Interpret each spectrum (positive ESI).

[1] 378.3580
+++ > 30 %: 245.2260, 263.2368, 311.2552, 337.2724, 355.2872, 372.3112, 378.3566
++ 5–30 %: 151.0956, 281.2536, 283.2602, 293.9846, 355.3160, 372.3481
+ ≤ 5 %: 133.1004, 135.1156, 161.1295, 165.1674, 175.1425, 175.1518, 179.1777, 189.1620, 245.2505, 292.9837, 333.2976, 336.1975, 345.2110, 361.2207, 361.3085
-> Tentative composition C21H48NO4+. This scan alone may not settle the call. Some main peaks are unassigned, so the spectrum may be mixed. RT = 142 s

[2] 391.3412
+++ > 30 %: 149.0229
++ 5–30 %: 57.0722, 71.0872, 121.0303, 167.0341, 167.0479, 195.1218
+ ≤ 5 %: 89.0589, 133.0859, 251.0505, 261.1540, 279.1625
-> Tentative composition C22H47O5+. This scan alone may not settle the call. RT = 158 s

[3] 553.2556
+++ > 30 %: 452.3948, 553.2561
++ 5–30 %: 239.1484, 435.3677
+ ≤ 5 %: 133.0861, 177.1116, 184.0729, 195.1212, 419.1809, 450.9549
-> Tentative composition C33H38NaO6+. This ion alone may not settle the call. RT = 156 s

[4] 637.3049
+++ > 30 %: 581.2433 [C29H43O8P2+], 637.3056 [precursor]
++ 5–30 %: 337.0243, 393.0866 [C15H23O8P2+], 525.1814 [C25H35O8P2+]
+ ≤ 5 %: 469.1179 [C21H27O8P2+], 553.2576
-> Tentative composition C33H51O8P2+. This ion alone may not settle the call. Confidence 0.74. RT = 157 s

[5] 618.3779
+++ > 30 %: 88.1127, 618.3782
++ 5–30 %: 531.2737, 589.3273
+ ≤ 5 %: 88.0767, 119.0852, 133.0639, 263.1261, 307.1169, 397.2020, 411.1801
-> Small ions: 119.0852 C9H11+, 88.1127 C5H14N+, 88.0767 C4H10NO+. RT = 170 s

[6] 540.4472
+++ > 30 %: 327.2015 [C14H31O8+], 540.4470 [precursor]
++ 5–30 %: 133.0853, 523.4199 [C28H59O8+]
+ ≤ 5 %: 89.0601, 177.1110, 221.1375, 239.1485, 283.1750
-> C28H62NO8+; most likely C28H58O8 as [M+NH4]+. No structure assigned. Confidence 0.87. RT = 142 s.
Structure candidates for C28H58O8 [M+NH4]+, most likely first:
- 0.26 CCCCCCCCCCCCCCOCCOCCOCCOCCOCCOCCOCCO
- 0.06 CCCCCCCCCCCCC(C)OCCOCCOCCOCCOCCOCCOCCO (in silico)
- 0.68 other

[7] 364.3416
+++ > 30 %: 151.0959 [C6H15O4+]
++ 5–30 %: 89.0601, 133.0852, 347.3150 [C20H43O4+], 364.3414 [precursor]
-> Likely 2-[2-(2-tetradecoxyethoxy)ethoxy]ethanol, CCCCCCCCCCCCCCOCCOCCOCCO or a close isomer (C20H42O4, [M+NH4]+). Likely class: Organooxygen compounds. Confidence 0.72. RT = 167 s.
Structure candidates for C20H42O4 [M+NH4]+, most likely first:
- 0.72 2-[2-(2-tetradecoxyethoxy)ethoxy]ethanol, CCCCCCCCCCCCCCOCCOCCOCCO
- 0.28 other

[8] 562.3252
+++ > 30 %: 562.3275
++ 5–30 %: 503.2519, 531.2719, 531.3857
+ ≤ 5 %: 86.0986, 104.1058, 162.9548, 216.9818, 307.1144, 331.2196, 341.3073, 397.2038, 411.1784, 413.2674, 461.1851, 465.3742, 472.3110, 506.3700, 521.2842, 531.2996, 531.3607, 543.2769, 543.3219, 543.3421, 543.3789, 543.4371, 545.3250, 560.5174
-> Losses from the precursor: C3H9N to 503.2519. Small ions: 104.1058 C5H14NO+. RT = 139 s

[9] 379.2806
+++ > 30 %: 379.2797 [precursor]
++ 5–30 %: 247.2408, 265.2529 [C18H33O+], 339.2870, 357.2979, 374.3243
+ ≤ 5 %: 59.0650, 135.1249, 137.1322 [C10H17+], 141.1284 [C9H17O+], 151.1484, 153.1274 [C10H17O+], 165.1608, 167.1470, 185.1546 [C11H21O2+], 232.9658, 250.9749, 283.2626 [C18H35O2+], 293.0223, 339.3212, 374.3012, 374.3586
-> Tentative composition C21H40NaO4+. Confidence 0.54. RT = 179 s

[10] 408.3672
+++ > 30 %: 195.1227 [C8H19O5+], 391.3426 [C22H47O5+]
++ 5–30 %: 89.0604, 133.0853, 408.3694 [precursor]
+ ≤ 5 %: 151.0959, 177.1116
-> Tentatively 2-[2-[2-(2-tetradecoxyethoxy)ethoxy]ethoxy]ethanol, CCCCCCCCCCCCCCOCCOCCOCCOCCO or a related isomer (C22H46O5, [M+NH4]+). Likely class: Organooxygen compounds. Confidence 0.51. RT = 156 s.
Structure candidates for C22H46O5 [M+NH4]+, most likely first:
- 0.51 2-[2-[2-(2-tetradecoxyethoxy)ethoxy]ethoxy]ethanol, CCCCCCCCCCCCCCOCCOCCOCCOCCO
- 0.49 other

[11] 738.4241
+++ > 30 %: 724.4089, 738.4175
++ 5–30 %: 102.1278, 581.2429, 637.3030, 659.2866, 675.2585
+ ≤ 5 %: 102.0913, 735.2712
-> Tentative formulas, best first: C35H64NO15+ 0.13. Small ions: 102.1278 C6H16N+. RT = 160 s

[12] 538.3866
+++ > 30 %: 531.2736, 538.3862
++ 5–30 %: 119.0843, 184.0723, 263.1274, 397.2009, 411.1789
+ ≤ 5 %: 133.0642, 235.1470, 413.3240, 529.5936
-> Ion formula C27H57NO7P+; adduct and structure open. Some main peaks are unassigned, so the spectrum may be mixed. RT = 159 s

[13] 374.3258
+++ > 30 %: 247.2422 [C18H31+], 265.2535 [C18H33O+], 339.2910 [C21H39O3+], 357.3006 [C21H41O4+]
++ 5–30 %: 69.0709 [C5H9+], 95.0864 [C7H11+], 107.0862 [C8H11+], 109.0981, 121.1033, 123.1182, 135.1153, 149.1338, 163.1460, 165.1647 [C12H21+], 177.1638 [C13H21+], 283.2623 [C18H35O2+], 357.2310, 357.2570, 374.3279 [precursor]
+ ≤ 5 %: 55.0572, 67.0555, 71.0883, 81.0723, 83.0859 [C6H11+], 88.1114, 139.1194, 191.1814, 250.9740
-> Probably MG 18:1, C21H40O4, as [M+NH4]+. Confidence 0.90. RT = 178 s

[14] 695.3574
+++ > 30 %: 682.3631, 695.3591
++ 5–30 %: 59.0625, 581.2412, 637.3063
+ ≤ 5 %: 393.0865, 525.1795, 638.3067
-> Tentative composition C35H57N2O8P2+. This ion alone may not settle the call. RT = 157 s

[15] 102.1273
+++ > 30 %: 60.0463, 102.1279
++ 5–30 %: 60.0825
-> Tentative composition C6H16N+. Some main peaks are unassigned, so the spectrum may be mixed. RT = 141 s

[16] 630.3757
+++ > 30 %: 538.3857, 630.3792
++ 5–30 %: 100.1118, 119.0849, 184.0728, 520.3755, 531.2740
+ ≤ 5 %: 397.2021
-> Tentative formulas, best first: C32H57NO9P+ 0.12. Small ions: 119.0849 C9H11+, 100.1118 C6H14N+. RT = 178 s

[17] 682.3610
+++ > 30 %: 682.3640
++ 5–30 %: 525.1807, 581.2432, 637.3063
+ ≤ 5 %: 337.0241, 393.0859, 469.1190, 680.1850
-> Tentative formulas, best first: C31H56NO15+ 0.15. RT = 157 s

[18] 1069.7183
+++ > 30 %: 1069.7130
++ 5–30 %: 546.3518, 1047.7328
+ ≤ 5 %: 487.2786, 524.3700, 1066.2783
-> Tentative composition C52H108N2NaO14P2+. RT = 145 s

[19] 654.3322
+++ > 30 %: 581.2404 [C29H43O8P2+], 637.3019 [C33H51O8P2+]
++ 5–30 %: 337.0236, 393.0859 [C15H23O8P2+], 469.1167 [C21H27O8P2+], 525.1787 [C25H35O8P2+], 638.3609, 638.9511, 654.3286 [precursor]
+ ≤ 5 %: 635.2662, 638.5843, 638.7427, 638.7820, 639.1479, 639.3379, 639.5491
-> [M+NH4]+ of C33H50O8P2; best candidate, uncertain: CC(C)(C)c1ccc(OP2(=O)OCC3(CO2)COP(=O)(Oc2ccc(C(C)(C)C)cc2C(C)(C)C)OC3)c(C(C)(C)C)c1. Confidence 0.63. RT = 164 s.
Structure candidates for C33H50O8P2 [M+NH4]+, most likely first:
- 0.63 CC(C)(C)c1ccc(OP2(=O)OCC3(CO2)COP(=O)(Oc2ccc(C(C)(C)C)cc2C(C)(C)C)OC3)c(C(C)(C)C)c1
- 0.37 other

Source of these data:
Organism or sample type: Mus musculus
Study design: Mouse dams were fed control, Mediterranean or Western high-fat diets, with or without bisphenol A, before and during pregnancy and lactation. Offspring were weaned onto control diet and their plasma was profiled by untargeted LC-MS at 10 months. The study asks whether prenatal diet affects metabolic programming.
Time: 10 months
Material: plasma
Treatment: maternal Mediterranean diet plus BPA
Title: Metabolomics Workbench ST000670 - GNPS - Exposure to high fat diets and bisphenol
